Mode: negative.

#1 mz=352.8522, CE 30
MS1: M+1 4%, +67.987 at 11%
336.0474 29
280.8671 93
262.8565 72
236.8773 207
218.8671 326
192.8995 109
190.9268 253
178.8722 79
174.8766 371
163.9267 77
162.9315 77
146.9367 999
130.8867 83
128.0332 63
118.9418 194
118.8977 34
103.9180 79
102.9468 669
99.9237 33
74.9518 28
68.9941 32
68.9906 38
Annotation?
Likely inorganic or metal-containing ion. RT 5.0 min.

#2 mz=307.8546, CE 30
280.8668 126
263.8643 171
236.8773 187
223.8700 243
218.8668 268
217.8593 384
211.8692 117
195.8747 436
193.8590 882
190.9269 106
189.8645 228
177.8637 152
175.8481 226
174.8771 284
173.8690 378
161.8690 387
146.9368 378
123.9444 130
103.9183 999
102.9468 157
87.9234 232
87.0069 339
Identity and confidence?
Likely inorganic or metal-containing ion. RT 5.1 min.

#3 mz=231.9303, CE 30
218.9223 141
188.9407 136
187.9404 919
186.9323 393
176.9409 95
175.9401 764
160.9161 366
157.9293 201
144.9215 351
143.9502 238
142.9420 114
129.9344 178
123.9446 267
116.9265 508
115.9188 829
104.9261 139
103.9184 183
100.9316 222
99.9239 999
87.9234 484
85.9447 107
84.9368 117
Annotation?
Likely inorganic or metal-containing ion. RT 5.1 min.

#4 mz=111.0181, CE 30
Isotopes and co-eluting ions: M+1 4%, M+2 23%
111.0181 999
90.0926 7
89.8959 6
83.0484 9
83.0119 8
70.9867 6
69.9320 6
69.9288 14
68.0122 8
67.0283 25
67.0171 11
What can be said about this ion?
Mass differences fit HNCO to 68.0122, CO2 to 67.0283. No formula scored well. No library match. RT 5.2 min.

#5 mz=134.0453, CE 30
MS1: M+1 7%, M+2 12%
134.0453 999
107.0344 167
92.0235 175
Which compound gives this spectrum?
Tentative composition C4H8NO4-. A better scan would help confirm this. RT 5.2 min.

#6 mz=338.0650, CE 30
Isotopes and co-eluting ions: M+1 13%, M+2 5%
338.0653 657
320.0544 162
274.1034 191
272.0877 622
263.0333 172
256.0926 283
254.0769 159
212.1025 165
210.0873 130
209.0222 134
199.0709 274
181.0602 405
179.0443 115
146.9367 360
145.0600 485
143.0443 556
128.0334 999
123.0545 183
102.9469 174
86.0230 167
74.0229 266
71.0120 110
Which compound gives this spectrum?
C10H16N3O8S-; most likely C10H17N3O8S as [M-H]-. No structure assigned. RT 5.5 min.
Peak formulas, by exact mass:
  145.0600 C5H9N2O3-
  179.0443 C8H7N2O3-
  181.0602 C8H9N2O3-
  199.0709 C8H11N2O4-
  209.0222 C5H9N2O5S-
  210.0873 C9H12N3O3-
  212.1025 C9H14N3O3-
  254.0769 C10H12N3O5- loss of H4O3S
  256.0926 C10H14N3O5- loss of H2O3S
  263.0333 C8H11N2O6S- loss of C2H5NO2
  272.0877 C10H14N3O6- loss of H2O2S
  274.1034 C10H16N3O6- loss of O2S
  320.0544 C10H14N3O7S- loss of H2O
  338.0653 precursor
Structure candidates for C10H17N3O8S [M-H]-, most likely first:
  NC(CCC(=O)NC(CS(=O)O)C(=O)NCC(=O)O)C(=O)O 57%
  something else 43%

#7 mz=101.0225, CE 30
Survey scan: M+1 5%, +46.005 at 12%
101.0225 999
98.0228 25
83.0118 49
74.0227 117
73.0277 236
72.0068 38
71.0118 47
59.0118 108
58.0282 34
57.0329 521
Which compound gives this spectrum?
Mass differences fit CO to 73.0277, C2H2O to 59.0118, CO2 to 57.0329. No formula scored well. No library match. RT 5.1 min.

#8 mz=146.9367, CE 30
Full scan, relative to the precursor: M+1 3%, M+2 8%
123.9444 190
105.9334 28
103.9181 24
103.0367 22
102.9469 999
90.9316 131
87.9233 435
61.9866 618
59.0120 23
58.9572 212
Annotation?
Likely inorganic or metal-containing ion. RT 5.2 min.

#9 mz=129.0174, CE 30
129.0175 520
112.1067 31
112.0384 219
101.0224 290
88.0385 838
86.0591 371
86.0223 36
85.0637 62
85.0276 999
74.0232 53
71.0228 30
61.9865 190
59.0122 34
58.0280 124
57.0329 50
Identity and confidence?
Mass differences fit CO2 to 85.0276. No formula scored well. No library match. The spectrum may be mixed. RT 5.2 min.

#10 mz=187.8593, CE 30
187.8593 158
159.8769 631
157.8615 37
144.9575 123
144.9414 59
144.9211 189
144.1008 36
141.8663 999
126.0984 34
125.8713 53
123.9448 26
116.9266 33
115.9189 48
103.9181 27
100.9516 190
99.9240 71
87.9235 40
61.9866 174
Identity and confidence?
Likely inorganic or metal-containing ion. The spectrum may be mixed. RT 5.0 min.

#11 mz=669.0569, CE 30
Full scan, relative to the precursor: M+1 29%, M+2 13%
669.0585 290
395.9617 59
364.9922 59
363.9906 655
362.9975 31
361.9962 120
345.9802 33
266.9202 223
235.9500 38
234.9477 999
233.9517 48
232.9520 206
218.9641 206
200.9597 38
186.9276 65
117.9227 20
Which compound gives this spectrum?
Likely inorganic or metal-containing ion. RT 5.6 min.

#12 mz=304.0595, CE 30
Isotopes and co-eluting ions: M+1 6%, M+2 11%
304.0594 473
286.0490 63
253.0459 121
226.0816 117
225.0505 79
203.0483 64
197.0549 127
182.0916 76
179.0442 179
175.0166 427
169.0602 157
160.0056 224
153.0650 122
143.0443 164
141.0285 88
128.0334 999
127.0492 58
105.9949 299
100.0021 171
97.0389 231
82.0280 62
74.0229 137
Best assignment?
Tentative composition C10H14N3O6S-. RT 5.5 min.

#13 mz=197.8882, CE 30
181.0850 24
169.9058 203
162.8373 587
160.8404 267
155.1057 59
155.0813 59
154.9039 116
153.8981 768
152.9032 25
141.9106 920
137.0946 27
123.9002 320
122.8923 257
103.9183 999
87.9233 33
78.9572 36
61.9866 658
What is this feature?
Likely inorganic or metal-containing ion. The spectrum may be mixed. RT 5.0 min.

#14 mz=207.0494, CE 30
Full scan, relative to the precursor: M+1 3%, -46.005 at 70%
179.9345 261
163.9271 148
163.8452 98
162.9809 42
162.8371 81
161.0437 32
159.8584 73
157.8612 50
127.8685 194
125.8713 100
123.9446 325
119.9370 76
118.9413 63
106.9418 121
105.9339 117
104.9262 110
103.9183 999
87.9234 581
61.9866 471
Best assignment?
Likely inorganic or metal-containing ion. RT 5.1 min.

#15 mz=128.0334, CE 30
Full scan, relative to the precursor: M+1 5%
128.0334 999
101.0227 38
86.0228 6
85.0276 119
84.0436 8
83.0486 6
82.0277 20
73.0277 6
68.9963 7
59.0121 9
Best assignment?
Mass differences fit HCN to 101.0227, HNCO to 85.0276, CH2O2 to 82.0277. No formula scored well. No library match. RT 5.3 min.

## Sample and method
Source: Homo sapiens
Study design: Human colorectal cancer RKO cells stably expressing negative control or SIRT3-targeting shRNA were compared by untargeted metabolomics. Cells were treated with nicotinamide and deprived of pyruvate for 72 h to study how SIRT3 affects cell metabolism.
Run details: genotype: SIRT3 knockdown (shSIRT3); strain: RKO; treatment: nicotinamide 10 mM for 6 h, then pyruvate deprivation; material: colorectal cancer cells; time: 72 h pyruvate deprivation; method: negative mode, HSS T3 reversed phase
Study: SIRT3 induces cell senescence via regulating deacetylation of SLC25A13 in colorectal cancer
